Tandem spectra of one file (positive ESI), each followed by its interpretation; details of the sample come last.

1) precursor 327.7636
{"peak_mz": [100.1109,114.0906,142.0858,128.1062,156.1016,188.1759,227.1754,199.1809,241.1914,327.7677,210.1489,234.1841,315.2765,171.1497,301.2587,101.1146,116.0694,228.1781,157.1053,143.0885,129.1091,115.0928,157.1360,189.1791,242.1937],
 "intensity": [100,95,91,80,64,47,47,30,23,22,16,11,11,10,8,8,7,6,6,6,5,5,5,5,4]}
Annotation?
Small ions: 116.0694 C5H10NO2+, 100.1109 C6H14N+. Retention 311 s.

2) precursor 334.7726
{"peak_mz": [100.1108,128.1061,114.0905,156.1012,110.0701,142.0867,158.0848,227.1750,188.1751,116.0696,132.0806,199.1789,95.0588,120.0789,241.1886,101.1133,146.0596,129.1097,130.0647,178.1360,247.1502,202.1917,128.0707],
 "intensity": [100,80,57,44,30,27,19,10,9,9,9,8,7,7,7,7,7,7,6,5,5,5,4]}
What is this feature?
Small ions: 116.0696 C5H10NO2+, 100.1108 C6H14N+. Retention 323 s.

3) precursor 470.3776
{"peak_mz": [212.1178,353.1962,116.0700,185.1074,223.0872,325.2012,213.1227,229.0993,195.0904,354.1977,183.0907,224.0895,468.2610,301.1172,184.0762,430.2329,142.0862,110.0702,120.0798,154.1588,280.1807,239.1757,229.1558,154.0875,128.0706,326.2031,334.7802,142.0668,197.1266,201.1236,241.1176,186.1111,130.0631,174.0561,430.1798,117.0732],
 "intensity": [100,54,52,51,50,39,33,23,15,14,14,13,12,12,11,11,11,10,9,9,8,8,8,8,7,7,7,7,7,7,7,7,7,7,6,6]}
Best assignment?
Small ions: 154.1588 C10H20N+, 116.0700 C5H10NO2+. Retention 329 s.

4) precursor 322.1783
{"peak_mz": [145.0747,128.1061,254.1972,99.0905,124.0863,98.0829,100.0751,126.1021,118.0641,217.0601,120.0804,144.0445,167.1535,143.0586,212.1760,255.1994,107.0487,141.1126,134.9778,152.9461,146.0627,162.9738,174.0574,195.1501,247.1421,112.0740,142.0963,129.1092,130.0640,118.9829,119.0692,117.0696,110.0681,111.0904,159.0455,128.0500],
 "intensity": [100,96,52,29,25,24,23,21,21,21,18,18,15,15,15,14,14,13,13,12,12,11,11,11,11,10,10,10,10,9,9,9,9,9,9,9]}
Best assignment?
Small ions: 99.0905 C5H11N2+. Retention 358 s.

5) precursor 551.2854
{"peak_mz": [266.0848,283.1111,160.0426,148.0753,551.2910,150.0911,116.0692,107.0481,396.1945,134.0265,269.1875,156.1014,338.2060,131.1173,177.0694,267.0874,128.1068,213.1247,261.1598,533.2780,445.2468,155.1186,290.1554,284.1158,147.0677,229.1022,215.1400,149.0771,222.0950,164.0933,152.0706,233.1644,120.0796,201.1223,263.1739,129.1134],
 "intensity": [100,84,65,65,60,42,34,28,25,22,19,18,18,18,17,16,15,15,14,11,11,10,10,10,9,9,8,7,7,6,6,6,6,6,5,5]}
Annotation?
Ranked ion formulas (unconfirmed): C33H40N2NaO4+ (score 0.66, explains 96%). Top candidate: [M+Na]+ of C33H40N2O4. If C33H40N2NaO4+: main product ions: 533.2780 C33H38N2NaO3+, 290.1554 C20H20NO+, 283.1111 C21H15O+, 233.1644 C14H21N2O+, 229.1022 C18H13+, 177.0694 C14H9+, 156.1014 C8H14NO2+, 155.1186 C8H15N2O+, 152.0706 C8H10NO2+, 150.0911 C9H12NO+, 148.0753 C9H10NO+, 131.1173 C6H15N2O+, 128.1068 C7H14NO+, 116.0692 C5H10NO2+, 107.0481 C7H7O+. Precursor loses H2O to 533.2780. Retention 347 s.

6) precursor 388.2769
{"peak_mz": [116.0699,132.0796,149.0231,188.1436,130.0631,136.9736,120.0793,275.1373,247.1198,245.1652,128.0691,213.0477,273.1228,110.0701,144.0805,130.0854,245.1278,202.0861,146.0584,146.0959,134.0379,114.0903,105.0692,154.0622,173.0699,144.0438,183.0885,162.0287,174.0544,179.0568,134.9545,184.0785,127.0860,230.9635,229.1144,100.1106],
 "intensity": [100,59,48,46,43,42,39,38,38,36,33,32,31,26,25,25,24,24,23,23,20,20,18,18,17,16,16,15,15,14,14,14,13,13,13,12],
 "assignment": ["C5H10NO2+","C9H10N+","C8H5O3+","C13H18N+","C9H8N+","","C8H10N+","","","","C6H10NO2+","","","C5H8N3+","C10H10N+","C6H12NO2+","","C12H12NO2+","C9H8NO+","C10H12N+","","C6H12NO+","C8H9+","","C10H9N2O+","C9H6NO+","","","C10H8NO2+","","","","C6H11N2O+","","C10H17N2O4+","C6H14N+"]}
Annotation?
C19H38N3O5+; most likely C19H37N3O5 as [M+H]+. No structure assigned. This scan alone may not settle the call. (p = 0.78). Retention 338 s.
Possible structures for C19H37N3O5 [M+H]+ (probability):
CCCCCC(O)CC(=O)NC(C(=O)NC(CCCCN)C(=O)O)C(C)C (in silico) (0.14)
not listed (0.86)

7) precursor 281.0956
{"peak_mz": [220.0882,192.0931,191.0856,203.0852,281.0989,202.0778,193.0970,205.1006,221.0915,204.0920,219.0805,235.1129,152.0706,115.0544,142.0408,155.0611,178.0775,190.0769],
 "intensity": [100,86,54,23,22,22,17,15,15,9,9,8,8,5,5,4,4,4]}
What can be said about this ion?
Likely calcium adduct ion: CaC14H22OCl+. (p = 0.53). Retention 390 s.

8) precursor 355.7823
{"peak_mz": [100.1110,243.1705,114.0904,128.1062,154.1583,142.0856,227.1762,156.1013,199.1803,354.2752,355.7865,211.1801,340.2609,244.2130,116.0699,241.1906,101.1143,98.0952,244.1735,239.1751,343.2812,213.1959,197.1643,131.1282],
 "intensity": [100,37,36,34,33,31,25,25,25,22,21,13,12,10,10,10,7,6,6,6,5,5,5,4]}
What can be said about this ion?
Small ions: 154.1583 C10H20N+, 116.0699 C5H10NO2+, 100.1110 C6H14N+, 98.0952 C6H12N+. Retention 342 s.

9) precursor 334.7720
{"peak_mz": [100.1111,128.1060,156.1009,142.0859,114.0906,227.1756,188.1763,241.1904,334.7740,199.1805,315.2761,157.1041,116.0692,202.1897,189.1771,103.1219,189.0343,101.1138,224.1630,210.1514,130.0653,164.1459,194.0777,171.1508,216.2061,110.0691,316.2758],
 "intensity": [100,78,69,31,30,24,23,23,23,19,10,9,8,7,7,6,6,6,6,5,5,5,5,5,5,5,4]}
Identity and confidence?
Small ions: 116.0692 C5H10NO2+, 103.1219 C5H15N2+, 100.1111 C6H14N+. Retention 325 s.

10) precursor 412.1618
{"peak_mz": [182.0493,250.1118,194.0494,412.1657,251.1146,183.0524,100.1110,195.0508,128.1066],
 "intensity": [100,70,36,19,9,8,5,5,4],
 "assignment": ["","C11H16N5S+","","C17H26N5O5S+ precursor","","","C6H14N+","","C7H14NO+"]}
Best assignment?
C17H26N5O5S+; most likely C17H25N5O5S as [M+H]+. No structure assigned. (p = 0.87). Retention 389 s.
Possible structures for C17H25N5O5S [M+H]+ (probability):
CSc1nc(NCC=C(C)C)c2ncn(C3OC(CO)C(O)C(O)C3O)c2n1 (in silico) (0.21)
not listed (0.79)

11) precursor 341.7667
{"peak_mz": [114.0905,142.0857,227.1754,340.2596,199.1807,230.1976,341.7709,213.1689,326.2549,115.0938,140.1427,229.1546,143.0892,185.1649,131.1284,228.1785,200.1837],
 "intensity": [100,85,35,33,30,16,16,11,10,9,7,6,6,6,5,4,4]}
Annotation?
Small ions: 140.1427 C9H18N+, 131.1284 C5H15N4+. Retention 310 s.

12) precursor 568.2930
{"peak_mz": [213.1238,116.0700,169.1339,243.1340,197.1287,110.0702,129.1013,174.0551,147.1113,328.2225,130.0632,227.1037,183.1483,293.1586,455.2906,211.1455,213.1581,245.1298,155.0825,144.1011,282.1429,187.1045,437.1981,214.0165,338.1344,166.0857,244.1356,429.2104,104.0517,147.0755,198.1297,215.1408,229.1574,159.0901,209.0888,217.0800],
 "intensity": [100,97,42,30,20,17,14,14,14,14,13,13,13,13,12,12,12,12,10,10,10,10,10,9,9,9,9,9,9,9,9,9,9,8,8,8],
 "assignment": ["","C5H10NO2+","C9H17N2O+","","C10H17N2O2+","C5H8N3+","C6H13N2O+","C10H8NO2+","C6H15N2O2+","","C9H8N+","","C10H19N2O+","","","C16H19+","C11H21N2O2+","","C7H11N2O2+","C7H14NO2+","C13H20N3O4+","","C20H29N4O7+","","C15H20N3O6+","C9H12NO2+","","C21H33O9+","","C5H11N2O3+","","C15H19O+","C16H21O+","C10H11N2+","","C8H13N2O5+"]}
Best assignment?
Tentative composition C26H42N5O9+. This scan alone may not settle the call. (p = 0.74). Retention 315 s.

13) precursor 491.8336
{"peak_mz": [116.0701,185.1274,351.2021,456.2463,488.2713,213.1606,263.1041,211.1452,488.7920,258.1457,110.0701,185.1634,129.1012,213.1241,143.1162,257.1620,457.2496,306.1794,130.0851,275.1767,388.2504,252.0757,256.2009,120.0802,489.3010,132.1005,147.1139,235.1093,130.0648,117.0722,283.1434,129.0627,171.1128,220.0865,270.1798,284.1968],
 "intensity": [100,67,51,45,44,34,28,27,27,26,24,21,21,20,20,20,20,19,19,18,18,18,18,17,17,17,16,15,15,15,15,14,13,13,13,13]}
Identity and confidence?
Small ions: 130.0648 C9H8N+, 116.0701 C5H10NO2+. Often a marker: 130.0648 (indole methylene); isomers are possible. Retention 375 s.

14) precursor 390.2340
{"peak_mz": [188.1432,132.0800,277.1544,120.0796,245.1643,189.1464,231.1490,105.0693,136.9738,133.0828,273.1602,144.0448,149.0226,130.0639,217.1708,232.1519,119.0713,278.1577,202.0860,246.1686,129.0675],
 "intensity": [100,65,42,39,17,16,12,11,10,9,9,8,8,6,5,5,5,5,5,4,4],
 "assignment": ["C13H18N+","C9H10N+","","C8H10N+","C15H21N2O+","","C14H19N2O+","C8H9+","","","C16H21N2O2+","C9H6NO+","C8H5O3+","C9H8N+","C14H21N2+","","C5H11O3+","","C12H12NO2+","","C10H9+"]}
What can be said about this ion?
Tentative composition C21H32N3O4+. (p = 0.78). Retention 392 s.

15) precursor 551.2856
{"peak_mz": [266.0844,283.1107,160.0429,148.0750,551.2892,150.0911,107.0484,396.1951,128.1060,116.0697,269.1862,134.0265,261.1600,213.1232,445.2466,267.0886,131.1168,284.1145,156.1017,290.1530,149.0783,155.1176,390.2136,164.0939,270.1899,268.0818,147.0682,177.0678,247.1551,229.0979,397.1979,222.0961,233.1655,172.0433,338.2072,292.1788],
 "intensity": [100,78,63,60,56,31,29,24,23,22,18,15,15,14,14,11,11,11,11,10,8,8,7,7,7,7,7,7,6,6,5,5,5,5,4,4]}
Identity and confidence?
Ranked ion formulas (unconfirmed): C33H40N2NaO4+ (score 0.45, explains 96%). Small ions: 116.0697 C5H10NO2+. Retention 336 s.

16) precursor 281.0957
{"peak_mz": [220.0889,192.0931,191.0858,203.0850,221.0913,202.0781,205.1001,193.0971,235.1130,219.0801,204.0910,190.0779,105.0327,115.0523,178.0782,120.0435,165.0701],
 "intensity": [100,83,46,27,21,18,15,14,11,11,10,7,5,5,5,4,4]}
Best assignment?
Likely calcium adduct ion: CaC14H22OCl+. (p = 0.53). Retention 391 s.

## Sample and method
Source: Photorhabdus or Xenorhabdus
Mass spectrometer: impact
Preparation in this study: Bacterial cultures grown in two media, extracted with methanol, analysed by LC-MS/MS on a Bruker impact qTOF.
This injection: extract: methanol; method: Bruker impact qTOF LC-MS/MS; material: bacterial culture extract
Study: PhotoXeno Thai screen
